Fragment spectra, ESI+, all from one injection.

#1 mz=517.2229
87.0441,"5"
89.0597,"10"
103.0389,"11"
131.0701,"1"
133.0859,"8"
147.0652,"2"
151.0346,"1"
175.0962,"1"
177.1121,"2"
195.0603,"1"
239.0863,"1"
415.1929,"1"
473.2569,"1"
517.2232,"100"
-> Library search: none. Formula: undetermined. By mass alone: 147.0652 C6H11O4+, 131.0701 C6H11O3+, 103.0389 C4H7O3+, 89.0597 C4H9O2+, 87.0441 C4H7O2+. Often a marker: 89.0597 (polyethylene glycol unit); isomers are possible. RT 2.8 min.

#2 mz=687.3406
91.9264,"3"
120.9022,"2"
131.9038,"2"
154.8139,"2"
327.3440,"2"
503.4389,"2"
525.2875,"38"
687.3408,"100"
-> C28H56NaO17+; most likely C28H56O17 as [M+Na]+. No structure assigned. A better scan would help confirm this. Estimated probability 0.73. RT 2.7 min.
Possible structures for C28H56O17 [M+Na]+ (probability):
  OCCOCCOCCOCCOCCOCCOCCOCCOCCOCCOCCOC1OC(CO)C(O)C(O)C1O (in silico): 13%
  none of these: 87%
Peak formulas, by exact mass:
  687.3408 = C28H56NaO17+ precursor
  525.2875 = C22H46NaO12+

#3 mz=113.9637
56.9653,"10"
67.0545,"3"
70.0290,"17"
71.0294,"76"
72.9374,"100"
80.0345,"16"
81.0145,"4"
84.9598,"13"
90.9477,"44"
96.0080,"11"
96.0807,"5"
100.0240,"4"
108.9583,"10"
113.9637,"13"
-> Probably not a sample metabolite as such: iron adduct ion, FeC2H4NO+. A better scan would help confirm this. Estimated probability 0.95. RT 2.8 min.

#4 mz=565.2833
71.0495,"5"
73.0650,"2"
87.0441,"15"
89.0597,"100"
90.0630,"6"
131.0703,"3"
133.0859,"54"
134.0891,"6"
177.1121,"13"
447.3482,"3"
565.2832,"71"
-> C24H46NaO13+; most likely C24H46O13 as [M+Na]+. No structure assigned. This ion alone may not settle the call. Estimated probability 0.76. RT 2.8 min.
Peak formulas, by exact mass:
  565.2832 = C24H46NaO13+ precursor
  177.1121 = C8H17O4+
  89.0597 = C4H9O2+
  87.0441 = C4H7O2+
  71.0495 = C4H7O+

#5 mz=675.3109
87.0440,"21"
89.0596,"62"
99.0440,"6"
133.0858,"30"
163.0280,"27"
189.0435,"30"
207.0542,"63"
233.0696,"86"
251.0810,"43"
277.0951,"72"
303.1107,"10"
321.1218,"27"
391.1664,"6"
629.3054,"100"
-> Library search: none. Formula: undetermined. Neutral losses: CH2O2 to 629.3054. By mass alone: 99.0440 C5H7O2+, 89.0596 C4H9O2+, 87.0440 C4H7O2+. Often a marker: 89.0596 (polyethylene glycol unit); isomers are possible. RT 3.1 min.

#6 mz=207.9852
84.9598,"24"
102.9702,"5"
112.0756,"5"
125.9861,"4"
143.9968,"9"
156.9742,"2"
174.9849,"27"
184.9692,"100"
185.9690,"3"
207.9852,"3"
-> Reads as inorganic or metal-containing ion. Estimated probability 0.80. RT 2.8 min.

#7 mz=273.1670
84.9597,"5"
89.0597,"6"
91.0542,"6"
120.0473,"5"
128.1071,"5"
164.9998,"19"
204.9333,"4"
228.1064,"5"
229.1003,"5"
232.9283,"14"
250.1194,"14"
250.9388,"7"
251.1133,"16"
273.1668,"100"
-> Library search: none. Formula: undetermined. By mass alone: 128.1071 C7H14NO+, 91.0542 C7H7+, 89.0597 C4H9O2+. Often a marker: 91.0542 (benzyl or tropylium), 89.0597 (polyethylene glycol unit); isomers are possible. RT 2.8 min.

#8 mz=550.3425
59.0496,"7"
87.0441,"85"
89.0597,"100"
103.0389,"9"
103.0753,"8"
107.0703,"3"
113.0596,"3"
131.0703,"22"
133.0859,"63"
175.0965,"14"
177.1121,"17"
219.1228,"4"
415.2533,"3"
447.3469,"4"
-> C23H52NO13+; most likely C23H48O13 as [M+NH4]+. No structure assigned. Estimated probability 0.88. RT 2.9 min.
Peak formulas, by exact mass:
  177.1121 = C8H17O4+
  175.0965 = C8H15O4+
  131.0703 = C6H11O3+
  103.0753 = C5H11O2+
  103.0389 = C4H7O3+
  89.0597 = C4H9O2+
  87.0441 = C4H7O2+
  59.0496 = C3H7O+

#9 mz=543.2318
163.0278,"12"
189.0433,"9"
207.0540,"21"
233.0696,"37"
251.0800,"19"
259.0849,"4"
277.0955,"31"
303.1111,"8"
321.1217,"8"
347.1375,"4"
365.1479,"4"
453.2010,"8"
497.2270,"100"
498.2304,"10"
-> Tentative composition C26H36N2NaO9+. This ion alone may not settle the call. Estimated probability 0.68. RT 2.7 min.
Peak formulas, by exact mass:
  497.2270 = C25H34N2NaO7+ (loss of CH2O2)
  453.2010 = C25H29N2O6+ (loss of CH7NaO3)
  365.1479 = C19H22N2NaO4+
  321.1217 = C17H18N2NaO3+
  303.1111 = C17H16N2NaO2+
  277.0955 = C15H14N2NaO2+
  259.0849 = C15H12N2NaO+

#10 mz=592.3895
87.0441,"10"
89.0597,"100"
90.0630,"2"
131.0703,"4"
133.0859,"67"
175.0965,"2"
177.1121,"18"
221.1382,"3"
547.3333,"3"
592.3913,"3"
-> C26H58NO13+; most likely C26H54O13 as [M+NH4]+. No structure assigned. Class: Organooxygen compounds. Estimated probability 0.77. RT 2.9 min.
Possible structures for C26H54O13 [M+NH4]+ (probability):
  CCOCCOCCOCCOCCOCCOCCOCCOCCOCCOCCOCCOCCO: 43%
  OCCOCCOCCOCCOCCOCCCCOCCOCCOCCOCCOCCOCCO: 5%
  none of these: 52%
Peak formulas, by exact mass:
  592.3913 = C26H58NO13+ precursor
  177.1121 = C8H17O4+
  89.0597 = C4H9O2+
  87.0441 = C4H7O2+

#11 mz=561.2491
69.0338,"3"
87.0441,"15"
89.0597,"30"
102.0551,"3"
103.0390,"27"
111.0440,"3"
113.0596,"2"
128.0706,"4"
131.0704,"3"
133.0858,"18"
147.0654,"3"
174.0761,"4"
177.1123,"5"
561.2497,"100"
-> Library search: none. Candidate ion formulas, none certain: C21H41N2O15+ (95% of fragment height). If C21H41N2O15+: fragments: 177.1123 C8H17O4+, 174.0761 C7H12NO4+, 147.0654 C6H11O4+, 131.0704 C6H11O3+, 128.0706 C6H10NO2+, 113.0596 C6H9O2+, 111.0440 C6H7O2+, 103.0390 C4H7O3+, 102.0551 C4H8NO2+, 89.0597 C4H9O2+, 87.0441 C4H7O2+, 69.0338 C4H5O+. RT 2.9 min.

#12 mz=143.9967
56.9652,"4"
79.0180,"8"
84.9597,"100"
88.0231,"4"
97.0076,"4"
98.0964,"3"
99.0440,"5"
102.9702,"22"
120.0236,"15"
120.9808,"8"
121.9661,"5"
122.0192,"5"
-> Reads as inorganic or metal-containing ion. Estimated probability 0.80. RT 2.9 min.

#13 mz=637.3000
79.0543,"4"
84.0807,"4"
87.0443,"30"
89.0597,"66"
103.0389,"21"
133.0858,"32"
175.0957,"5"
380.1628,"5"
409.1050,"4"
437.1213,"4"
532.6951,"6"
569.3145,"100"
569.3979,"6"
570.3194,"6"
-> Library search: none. Formula: undetermined. By mass alone: 103.0389 C4H7O3+, 89.0597 C4H9O2+, 87.0443 C4H7O2+. Often a marker: 89.0597 (polyethylene glycol unit); isomers are possible. RT 3.0 min.

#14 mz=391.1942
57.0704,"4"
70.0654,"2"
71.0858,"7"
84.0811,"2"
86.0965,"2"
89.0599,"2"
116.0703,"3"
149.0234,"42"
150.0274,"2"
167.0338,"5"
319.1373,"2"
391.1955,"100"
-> C16H32NaO9+; most likely C16H32O9 as [M+Na]+. No structure assigned. This ion alone may not settle the call. Estimated probability 0.84. RT 2.7 min.
Peak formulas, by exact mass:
  391.1955 = C16H32NaO9+ precursor
  167.0338 = C8H7O4+
  149.0234 = C8H5O3+
  71.0858 = C5H11+
  57.0704 = C4H9+

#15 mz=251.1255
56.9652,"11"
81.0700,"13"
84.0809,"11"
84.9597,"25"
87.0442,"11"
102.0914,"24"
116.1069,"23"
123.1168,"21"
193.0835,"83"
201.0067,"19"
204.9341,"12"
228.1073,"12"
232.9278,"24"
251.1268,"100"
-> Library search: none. Formula: undetermined. By mass alone: 123.1168 C9H15+, 116.1069 C6H14NO+, 102.0914 C5H12NO+, 87.0442 C4H7O2+, 84.0809 C5H10N+, 81.0700 C6H9+. RT 2.7 min.

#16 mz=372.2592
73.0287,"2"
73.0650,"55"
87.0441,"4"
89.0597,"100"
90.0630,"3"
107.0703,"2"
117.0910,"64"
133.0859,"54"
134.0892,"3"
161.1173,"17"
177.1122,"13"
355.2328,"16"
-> Likely CCOCCOCCOCCOCCOCCOCCOCCO (C16H34O8, [M+NH4]+). Class: Organooxygen compounds. Estimated probability 0.73. RT 2.9 min.
Possible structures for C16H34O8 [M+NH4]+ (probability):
  CCOCCOCCOCCOCCOCCOCCOCCO: 73%
  none of these: 27%
Peak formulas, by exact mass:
  355.2328 = C16H35O8+ (loss of NH3)
  177.1122 = C8H17O4+
  161.1173 = C8H17O3+ (*CCOCCOCCOCC)
  117.0910 = C6H13O2+ (*CCOCCOCC)
  89.0597 = C4H9O2+
  73.0650 = C4H9O+ (*CCOCC)

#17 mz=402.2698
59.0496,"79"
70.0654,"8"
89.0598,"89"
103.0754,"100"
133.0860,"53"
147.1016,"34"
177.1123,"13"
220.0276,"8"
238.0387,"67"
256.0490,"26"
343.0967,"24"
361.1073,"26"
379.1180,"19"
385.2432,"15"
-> Tentatively COCCOCCOCCOCCOCCOCCOCCOCCO (C17H36O9, [M+NH4]+). Class: Organooxygen compounds. Estimated probability 0.66. RT 2.8 min.
Possible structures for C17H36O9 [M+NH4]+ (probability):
  COCCOCCOCCOCCOCCOCCOCCOCCO: 66%
  none of these: 34%
Peak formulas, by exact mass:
  385.2432 = C17H37O9+ (loss of NH3)
  177.1123 = C8H17O4+
  147.1016 = C7H15O3+
  103.0754 = C5H11O2+
  89.0598 = C4H9O2+
  59.0496 = C3H7O+

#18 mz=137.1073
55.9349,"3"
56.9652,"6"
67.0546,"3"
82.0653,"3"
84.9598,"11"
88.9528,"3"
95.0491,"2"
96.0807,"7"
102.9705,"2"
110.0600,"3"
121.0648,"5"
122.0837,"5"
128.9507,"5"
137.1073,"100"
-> The ion is C8H13N2+. A better scan would help confirm this. RT 2.7 min.

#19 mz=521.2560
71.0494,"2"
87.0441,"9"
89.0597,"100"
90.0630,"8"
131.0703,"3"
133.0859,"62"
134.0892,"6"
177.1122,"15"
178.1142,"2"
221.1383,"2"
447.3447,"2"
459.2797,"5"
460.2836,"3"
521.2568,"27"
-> C22H42NaO12+; most likely C22H42O12 as [M+Na]+. No structure assigned. This ion alone may not settle the call. Estimated probability 0.88. RT 2.7 min.
Peak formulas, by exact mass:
  521.2568 = C22H42NaO12+ precursor
  177.1122 = C8H17O4+
  89.0597 = C4H9O2+
  87.0441 = C4H7O2+

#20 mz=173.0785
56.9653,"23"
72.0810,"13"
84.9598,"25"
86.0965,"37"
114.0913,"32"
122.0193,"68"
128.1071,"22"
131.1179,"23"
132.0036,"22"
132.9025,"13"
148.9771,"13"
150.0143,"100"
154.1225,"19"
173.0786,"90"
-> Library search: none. Formula: undetermined. RT 2.7 min.

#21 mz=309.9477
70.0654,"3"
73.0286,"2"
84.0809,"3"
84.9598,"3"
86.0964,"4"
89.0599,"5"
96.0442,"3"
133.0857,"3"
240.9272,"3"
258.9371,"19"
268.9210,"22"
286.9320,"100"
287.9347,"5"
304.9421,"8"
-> Reads as inorganic or metal-containing ion. Estimated probability 0.80. RT 2.7 min.

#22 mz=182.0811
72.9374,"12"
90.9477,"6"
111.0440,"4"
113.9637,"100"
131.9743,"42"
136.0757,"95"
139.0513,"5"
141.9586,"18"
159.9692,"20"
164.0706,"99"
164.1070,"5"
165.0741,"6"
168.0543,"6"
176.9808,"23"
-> Tentative composition C9H12NO3+. Some main peaks are unassigned, so the spectrum may be mixed. RT 2.8 min.

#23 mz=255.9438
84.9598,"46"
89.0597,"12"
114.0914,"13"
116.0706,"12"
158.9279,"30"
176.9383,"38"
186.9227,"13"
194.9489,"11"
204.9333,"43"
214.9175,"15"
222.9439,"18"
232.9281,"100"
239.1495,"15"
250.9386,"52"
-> Reads as inorganic or metal-containing ion. Estimated probability 0.80. RT 3.0 min.

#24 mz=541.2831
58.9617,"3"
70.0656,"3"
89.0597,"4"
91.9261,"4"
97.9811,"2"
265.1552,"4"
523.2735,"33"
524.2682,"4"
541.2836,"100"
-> C22H46NaO13+; most likely C22H46O13 as [M+Na]+. No structure assigned. A better scan would help confirm this. Estimated probability 0.70. RT 2.7 min.
Possible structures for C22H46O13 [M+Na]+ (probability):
  OCCOCCOCCOCCOCCOCCOCCOCCOCCOCCOCC(O)O (in silico): 7%
  OCCOCCOCCOCCOCCOCCOCCOCCOCCOCCOCCOO (in silico): 5%
  none of these: 88%
Peak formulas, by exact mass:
  541.2836 = C22H46NaO13+ precursor
  523.2735 = C22H44NaO12+ (loss of H2O)
  89.0597 = C4H9O2+

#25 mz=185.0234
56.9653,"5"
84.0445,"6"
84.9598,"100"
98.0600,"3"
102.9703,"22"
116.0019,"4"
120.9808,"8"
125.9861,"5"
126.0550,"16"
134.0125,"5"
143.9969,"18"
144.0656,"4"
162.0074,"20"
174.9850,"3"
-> Probably not a sample metabolite as such: calcium adduct ion, CaC5H9N2O3+. Estimated probability 0.93. RT 3.0 min.

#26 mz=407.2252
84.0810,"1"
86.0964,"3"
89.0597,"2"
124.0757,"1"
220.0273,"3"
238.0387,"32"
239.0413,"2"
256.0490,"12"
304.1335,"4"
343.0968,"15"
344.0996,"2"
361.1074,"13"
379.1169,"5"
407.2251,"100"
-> The ion is C17H36NaO9+. This ion alone may not settle the call. RT 2.8 min.

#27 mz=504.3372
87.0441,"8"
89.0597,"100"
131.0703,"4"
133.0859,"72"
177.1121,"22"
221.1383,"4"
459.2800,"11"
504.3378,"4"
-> Tentatively CCOCCOCCOCCOCCOCCOCCOCCOCCOCCOCCO (C22H46O11, [M+NH4]+). Class: Organooxygen compounds. Estimated probability 0.64. RT 2.7 min.
Possible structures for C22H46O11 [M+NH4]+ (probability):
  CCOCCOCCOCCOCCOCCOCCOCCOCCOCCOCCO: 64%
  OCCOCCOCCOCCOCCCCOCCOCCOCCOCCOCCO: 3%
  none of these: 33%
Peak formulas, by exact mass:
  504.3378 = C22H50NO11+ precursor
  459.2800 = C20H43O11+ (loss of C2H7N)
  177.1121 = C8H17O4+
  89.0597 = C4H9O2+
  87.0441 = C4H7O2+

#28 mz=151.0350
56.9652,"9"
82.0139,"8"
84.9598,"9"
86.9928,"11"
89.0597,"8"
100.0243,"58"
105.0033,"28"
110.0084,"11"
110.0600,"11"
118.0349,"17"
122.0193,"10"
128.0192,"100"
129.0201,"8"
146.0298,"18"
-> Probably not a sample metabolite as such: magnesium adduct ion, MgC5H7N2O2+. A better scan would help confirm this. Estimated probability 0.77. RT 2.7 min.

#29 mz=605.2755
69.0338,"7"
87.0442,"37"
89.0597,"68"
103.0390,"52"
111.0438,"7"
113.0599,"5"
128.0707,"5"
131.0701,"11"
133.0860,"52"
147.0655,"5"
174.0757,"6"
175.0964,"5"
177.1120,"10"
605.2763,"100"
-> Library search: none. Candidate ion formulas, none certain: C23H45N2O16+ (95% of fragment height). By mass alone: 147.0655 C6H11O4+, 131.0701 C6H11O3+, 128.0707 C6H10NO2+, 113.0599 C6H9O2+, 111.0438 C6H7O2+, 103.0390 C4H7O3+, 89.0597 C4H9O2+, 87.0442 C4H7O2+, 69.0338 C4H5O+. Often a marker: 89.0597 (polyethylene glycol unit); isomers are possible. RT 3.0 min.

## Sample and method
Organism or sample type: Homo sapiens
Mass spectrometer: Q Exactive
Study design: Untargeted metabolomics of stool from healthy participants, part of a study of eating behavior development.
Clinical group: healthy
Method: C18 RP-UHPLC, Q Exactive, positive mode
Material: stool
Extract: ethanol-water (9:1)
Dataset: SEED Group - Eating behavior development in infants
